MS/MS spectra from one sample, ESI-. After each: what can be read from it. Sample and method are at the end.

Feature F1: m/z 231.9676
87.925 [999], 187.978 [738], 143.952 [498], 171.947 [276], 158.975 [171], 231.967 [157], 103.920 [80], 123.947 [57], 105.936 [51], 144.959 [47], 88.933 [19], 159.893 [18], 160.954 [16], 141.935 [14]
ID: Likely inorganic or metal-containing ion.

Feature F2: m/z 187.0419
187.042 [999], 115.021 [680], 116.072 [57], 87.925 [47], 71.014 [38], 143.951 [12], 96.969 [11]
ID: No formula scored well. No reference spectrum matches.

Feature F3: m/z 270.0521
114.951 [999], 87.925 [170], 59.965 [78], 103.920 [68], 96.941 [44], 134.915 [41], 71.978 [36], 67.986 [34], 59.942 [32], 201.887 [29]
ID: Likely inorganic or metal-containing ion.

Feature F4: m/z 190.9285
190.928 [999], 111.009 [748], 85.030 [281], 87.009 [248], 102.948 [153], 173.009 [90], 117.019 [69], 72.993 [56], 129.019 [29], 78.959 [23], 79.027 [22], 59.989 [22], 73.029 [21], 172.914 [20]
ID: No formula scored well. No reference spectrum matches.

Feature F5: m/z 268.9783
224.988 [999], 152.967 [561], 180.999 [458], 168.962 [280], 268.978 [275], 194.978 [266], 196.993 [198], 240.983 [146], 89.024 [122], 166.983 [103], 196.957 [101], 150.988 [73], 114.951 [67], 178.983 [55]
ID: Likely inorganic or metal-containing ion.

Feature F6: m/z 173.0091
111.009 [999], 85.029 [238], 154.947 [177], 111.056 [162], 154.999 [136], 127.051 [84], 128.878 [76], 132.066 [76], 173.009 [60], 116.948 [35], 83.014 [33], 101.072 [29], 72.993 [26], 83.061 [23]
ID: [M-H]- of C6H6O6; best candidate, uncertain: Aconitic acid, O=C(O)C=C(CC(=O)O)C(=O)O. This spectrum alone may not be enough to confirm it.
Peak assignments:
  85.029 = C4H5O2- loss of C2O4
  111.009 = C5H3O3- loss of CH2O3
  173.009 = precursor
Ranked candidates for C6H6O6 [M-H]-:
  52% Aconitic acid, O=C(O)C=C(CC(=O)O)C(=O)O
  4% 3,4-dihydroxyhexa-2,4-dienedioic acid, O=C(O)C=C(O)C(O)=CC(=O)O
  44% not listed

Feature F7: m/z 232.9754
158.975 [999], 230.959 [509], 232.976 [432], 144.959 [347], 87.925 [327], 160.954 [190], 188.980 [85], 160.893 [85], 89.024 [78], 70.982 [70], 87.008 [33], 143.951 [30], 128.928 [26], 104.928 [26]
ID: Likely inorganic or metal-containing ion.

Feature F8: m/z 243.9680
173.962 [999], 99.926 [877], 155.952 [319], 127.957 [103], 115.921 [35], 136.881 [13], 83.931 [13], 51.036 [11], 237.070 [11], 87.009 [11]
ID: Likely inorganic or metal-containing ion.
